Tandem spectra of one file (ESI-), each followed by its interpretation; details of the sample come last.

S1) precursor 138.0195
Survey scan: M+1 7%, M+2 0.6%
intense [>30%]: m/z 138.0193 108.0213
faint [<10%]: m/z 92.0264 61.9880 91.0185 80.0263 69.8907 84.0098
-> Composition C6H4NO3-; not identified further. Eluted at 3.8 min. Collision energy 35.

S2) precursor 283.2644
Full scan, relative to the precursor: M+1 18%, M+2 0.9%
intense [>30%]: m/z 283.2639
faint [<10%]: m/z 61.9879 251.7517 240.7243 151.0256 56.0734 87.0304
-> Best ion formula, uncertain: C18H35O2-. Eluted at 3.8 min. Collision energy 35.

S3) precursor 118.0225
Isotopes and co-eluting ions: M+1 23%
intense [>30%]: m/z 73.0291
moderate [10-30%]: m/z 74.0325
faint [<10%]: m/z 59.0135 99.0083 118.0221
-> C4H5O4-; most likely C4H6O4 as [M-H]-. No structure assigned. The selected precursor is its M+1 isotope peak. Confidence 0.76. Eluted at 3.8 min. Collision energy 35.

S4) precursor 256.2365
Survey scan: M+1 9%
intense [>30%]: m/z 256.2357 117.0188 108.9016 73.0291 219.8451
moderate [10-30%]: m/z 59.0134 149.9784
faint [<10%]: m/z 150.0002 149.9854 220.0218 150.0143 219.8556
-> Composition C16H31O2-; not identified further. The selected precursor is its M+1 isotope peak. Eluted at 3.8 min. Collision energy 35.

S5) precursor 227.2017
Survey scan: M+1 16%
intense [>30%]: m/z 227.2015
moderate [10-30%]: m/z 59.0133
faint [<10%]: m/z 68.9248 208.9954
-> C14H27O2-; most likely C14H28O2 as [M-H]-. No structure assigned. Confidence 0.76. Eluted at 3.8 min. Collision energy 35.
Assigned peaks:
- 59.0133 C2H3O2- (C12H24 lost)
- 227.2015 precursor
Candidates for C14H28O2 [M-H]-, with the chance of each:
- Dodecyl acetate, CCCCCCCCCCCCOC(C)=O (0.25)
- dodecan-6-yl acetate, CCCCCCC(CCCCC)OC(C)=O (0.03)
- not listed (0.72)

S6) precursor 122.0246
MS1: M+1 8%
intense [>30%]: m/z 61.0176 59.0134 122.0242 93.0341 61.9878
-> Best ion formula, uncertain: C6H4NO2-. This scan alone may not settle the call. Eluted at 3.8 min. Collision energy 35.

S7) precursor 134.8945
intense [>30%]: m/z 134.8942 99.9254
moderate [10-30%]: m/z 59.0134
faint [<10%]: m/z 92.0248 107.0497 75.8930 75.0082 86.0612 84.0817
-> Not annotated. Eluted at 3.8 min. Collision energy 35.

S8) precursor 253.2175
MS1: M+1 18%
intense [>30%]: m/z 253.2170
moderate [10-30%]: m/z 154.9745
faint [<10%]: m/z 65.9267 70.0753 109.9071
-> Best ion formula, uncertain: C16H29O2-. Eluted at 3.8 min. Collision energy 35.

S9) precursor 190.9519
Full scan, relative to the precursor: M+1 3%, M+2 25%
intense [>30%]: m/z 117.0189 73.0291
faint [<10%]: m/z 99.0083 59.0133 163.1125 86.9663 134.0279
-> Unassigned. Eluted at 3.8 min. Collision energy 35.

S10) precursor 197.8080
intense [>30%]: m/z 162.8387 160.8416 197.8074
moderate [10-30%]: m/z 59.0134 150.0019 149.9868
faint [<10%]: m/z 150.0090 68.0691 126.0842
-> Reads as inorganic or metal-containing ion. Confidence 0.80. Eluted at 3.8 min. Collision energy 35.

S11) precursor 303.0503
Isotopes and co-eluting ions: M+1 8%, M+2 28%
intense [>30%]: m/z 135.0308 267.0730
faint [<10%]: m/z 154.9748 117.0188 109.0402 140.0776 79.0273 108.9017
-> Tentatively Inosine, O=c1nc[nH]c2c1ncn2C1OC(CO)C(O)C1O or a related isomer (C10H12N4O5, [M+Cl]-). Confidence 0.61. Eluted at 3.8 min. Collision energy 35.
Assigned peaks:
- 109.0402 C5H5N2O- (C5H7ClN2O4 lost)
- 117.0188 C4H5O4- (C6H7ClN4O lost)
- 135.0308 C5H3N4O- (C5H9ClO4 lost)
- 154.9748 C3H4ClO5- (C7H8N4 lost)
- 267.0730 C10H11N4O5- (HCl lost)
Candidates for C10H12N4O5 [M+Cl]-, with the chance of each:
- Inosine, O=c1nc[nH]c2c1ncn2C1OC(CO)C(O)C1O (0.30)
- Allopurinol riboside, OCC1OC(n2ncc3c(O)ncnc32)C(O)C1O (0.07)
- 2-(hydroxymethyl)-5-(7H-purin-6-yloxy)oxolane-3,4-diol, OCC1OC(Oc2ncnc3nc[nH]c23)C(O)C1O (0.03)
- not listed (0.60)

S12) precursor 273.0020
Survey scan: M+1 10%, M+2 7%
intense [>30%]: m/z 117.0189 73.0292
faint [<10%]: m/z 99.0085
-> Ranked ion formulas (unconfirmed): C6H10O10P- (85% of fragment height). The first would be C6H11O10P as [M-H]-. Under C6H10O10P-: main product ions: 117.0189 C4H5O4-, 99.0085 C4H3O3-, 73.0292 C3H5O2-. Eluted at 3.8 min. Collision energy 35.

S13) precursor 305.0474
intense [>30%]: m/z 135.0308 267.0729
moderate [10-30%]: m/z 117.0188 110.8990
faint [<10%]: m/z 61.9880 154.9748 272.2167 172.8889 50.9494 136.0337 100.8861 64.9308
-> C10H12ClN4O5-; most likely C10H13ClN4O5 as [M-H]-. No structure assigned. The selected precursor is its M+2 isotope peak. Confidence 0.70. The spectrum may be mixed. Eluted at 3.8 min. Collision energy 35.

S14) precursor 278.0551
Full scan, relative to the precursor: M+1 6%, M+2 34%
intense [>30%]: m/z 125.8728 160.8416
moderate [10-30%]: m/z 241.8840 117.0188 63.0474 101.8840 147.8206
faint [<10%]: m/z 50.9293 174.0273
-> Reads as inorganic or metal-containing ion. Confidence 0.80. Eluted at 3.8 min. Collision energy 35.

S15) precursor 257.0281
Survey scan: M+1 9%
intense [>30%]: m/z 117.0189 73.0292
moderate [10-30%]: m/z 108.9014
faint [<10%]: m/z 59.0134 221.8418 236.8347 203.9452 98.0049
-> Unassigned. Eluted at 3.8 min. Collision energy 35.

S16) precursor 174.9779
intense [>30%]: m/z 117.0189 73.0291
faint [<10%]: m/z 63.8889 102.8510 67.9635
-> Composition C3H5NaO5P-; not identified further. This ion alone may not settle the call. Some main peaks are unassigned, so the spectrum may be mixed. Eluted at 3.9 min. Collision energy 35.

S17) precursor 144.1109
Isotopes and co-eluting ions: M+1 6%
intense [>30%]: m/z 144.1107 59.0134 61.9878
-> Best ion formula, uncertain: C8H15O2-. The selected precursor is its M+1 isotope peak. Confidence 0.58. Eluted at 3.9 min. Collision energy 35.

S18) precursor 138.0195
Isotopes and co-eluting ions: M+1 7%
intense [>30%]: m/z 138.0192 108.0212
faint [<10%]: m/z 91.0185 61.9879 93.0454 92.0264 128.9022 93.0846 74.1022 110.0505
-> C6H4NO3-; most likely C6H5NO3 as [M-H]-. No structure assigned. Eluted at 3.9 min. Collision energy 35.

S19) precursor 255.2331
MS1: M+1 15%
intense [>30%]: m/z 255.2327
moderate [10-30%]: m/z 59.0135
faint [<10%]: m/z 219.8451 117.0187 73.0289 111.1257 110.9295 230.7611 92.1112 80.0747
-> C16H31O2-; most likely C16H32O2 as [M-H]-. No structure assigned. Confidence 0.72. Eluted at 3.9 min. Collision energy 35.
Assigned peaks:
- 59.0135 C2H3O2- (C14H28 lost)
- 73.0289 C3H5O2- (C13H26 lost)
- 255.2327 precursor
Candidates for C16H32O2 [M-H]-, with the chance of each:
- Palmitic acid, CCCCCCCCCCCCCCCC(=O)O (0.15)
- 2,3-dimethyltetradecanoic acid, CCCCCCCCCCCC(C)C(C)C(=O)O (0.04)
- 2,6,10-trimethyltridecanoic acid, CCCC(C)CCCC(C)CCCC(C)C(=O)O (0.03)
- not listed (0.78)

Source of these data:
Sample origin: Vibrio cholerae
Mass spectrometer: Thermo Fusion Orbitrap
Study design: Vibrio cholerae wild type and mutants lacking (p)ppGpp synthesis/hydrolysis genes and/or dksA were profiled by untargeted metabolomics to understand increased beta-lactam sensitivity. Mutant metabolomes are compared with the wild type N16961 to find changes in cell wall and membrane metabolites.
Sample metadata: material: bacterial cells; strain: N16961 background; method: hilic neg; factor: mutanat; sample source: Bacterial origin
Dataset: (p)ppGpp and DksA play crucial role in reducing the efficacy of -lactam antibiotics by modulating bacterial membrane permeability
